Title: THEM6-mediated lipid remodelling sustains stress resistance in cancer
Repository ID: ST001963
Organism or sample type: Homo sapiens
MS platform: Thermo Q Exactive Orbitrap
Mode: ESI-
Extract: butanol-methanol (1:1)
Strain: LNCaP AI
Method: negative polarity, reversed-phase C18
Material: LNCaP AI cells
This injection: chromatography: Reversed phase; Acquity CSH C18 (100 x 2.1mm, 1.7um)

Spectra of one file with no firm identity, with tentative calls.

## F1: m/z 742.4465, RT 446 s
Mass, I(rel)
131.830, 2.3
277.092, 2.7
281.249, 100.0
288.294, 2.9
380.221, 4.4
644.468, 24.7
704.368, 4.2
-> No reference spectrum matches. Ranked ion formulas (unconfirmed): C35H70NO11P2- (78% of fragment height); C42H65NO8P- (78% of fragment height). Neutral losses: H3PO4 to 644.468.

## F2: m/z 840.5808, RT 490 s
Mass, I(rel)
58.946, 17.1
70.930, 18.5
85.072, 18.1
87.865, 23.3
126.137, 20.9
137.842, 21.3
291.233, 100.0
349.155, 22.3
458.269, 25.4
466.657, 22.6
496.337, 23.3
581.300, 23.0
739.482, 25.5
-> Ion formula probably C46H83NO10P-.

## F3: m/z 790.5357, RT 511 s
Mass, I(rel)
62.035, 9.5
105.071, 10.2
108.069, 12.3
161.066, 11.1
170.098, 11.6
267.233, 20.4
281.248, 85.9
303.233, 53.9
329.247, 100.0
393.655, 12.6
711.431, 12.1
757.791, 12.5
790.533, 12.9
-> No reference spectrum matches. No formula scored well.

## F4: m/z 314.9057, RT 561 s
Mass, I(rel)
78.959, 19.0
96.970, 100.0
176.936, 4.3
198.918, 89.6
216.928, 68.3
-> Likely inorganic or metal-containing ion. (p = 0.80)

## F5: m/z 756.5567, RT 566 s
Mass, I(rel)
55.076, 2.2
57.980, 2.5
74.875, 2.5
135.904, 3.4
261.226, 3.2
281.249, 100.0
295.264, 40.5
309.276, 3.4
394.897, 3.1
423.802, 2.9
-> Ion C42H79NO8P-, likely [M-H]- of C42H80NO8P; structure open. Class: Glycerophospholipids. (p = 0.95).
Peaks: 295.264 C19H35O2-; 281.249 C18H33O2-

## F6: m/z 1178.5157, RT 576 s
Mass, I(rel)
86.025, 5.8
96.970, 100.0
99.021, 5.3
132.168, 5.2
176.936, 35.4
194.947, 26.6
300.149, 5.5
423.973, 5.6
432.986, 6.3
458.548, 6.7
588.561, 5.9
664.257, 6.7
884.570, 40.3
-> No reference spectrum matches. No formula scored well.

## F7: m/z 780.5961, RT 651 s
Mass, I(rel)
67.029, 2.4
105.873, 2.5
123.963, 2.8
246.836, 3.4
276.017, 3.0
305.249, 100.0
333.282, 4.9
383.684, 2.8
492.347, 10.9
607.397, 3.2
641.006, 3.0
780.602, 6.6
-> A weak lead: PE O-40:4, C45H84NO7P, [M-H]-. (p = 0.53).
Peaks: 492.347 C25H51NO6P-; 333.282 C22H37O2-; 305.249 C20H33O2-

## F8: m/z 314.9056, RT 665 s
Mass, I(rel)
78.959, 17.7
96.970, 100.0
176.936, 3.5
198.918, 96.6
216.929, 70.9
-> Likely inorganic or metal-containing ion. (p = 0.80)

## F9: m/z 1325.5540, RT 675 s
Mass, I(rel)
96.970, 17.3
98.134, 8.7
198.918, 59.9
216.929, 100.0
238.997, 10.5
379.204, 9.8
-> Probably not a sample metabolite as such: salt cluster ion, CH24NO44P10Na8K2-. (p = 0.56)

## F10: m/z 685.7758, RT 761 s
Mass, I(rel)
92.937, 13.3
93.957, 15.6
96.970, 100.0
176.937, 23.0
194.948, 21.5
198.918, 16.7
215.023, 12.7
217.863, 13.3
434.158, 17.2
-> Likely inorganic or metal-containing ion. (p = 0.80)

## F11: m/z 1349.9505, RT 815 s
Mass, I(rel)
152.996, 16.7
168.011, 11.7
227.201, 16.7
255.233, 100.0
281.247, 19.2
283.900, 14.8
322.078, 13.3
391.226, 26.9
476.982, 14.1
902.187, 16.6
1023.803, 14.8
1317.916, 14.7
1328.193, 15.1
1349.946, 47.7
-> Ion formula probably C73H139O17P2-. (p = 0.52).
Peaks: 1349.946 precursor; 1023.803 C60H112O10P-; 391.226 C19H36O6P-; 255.233 C16H31O2-; 152.996 C3H6O5P-

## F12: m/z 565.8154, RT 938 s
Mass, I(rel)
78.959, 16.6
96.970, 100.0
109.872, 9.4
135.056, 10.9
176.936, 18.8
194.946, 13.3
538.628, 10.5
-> Likely inorganic or metal-containing ion. (p = 0.80)

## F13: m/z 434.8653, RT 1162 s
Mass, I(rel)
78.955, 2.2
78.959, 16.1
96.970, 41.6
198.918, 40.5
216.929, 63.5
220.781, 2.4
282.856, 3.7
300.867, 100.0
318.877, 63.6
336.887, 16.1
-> Likely inorganic or metal-containing ion. (p = 0.80)
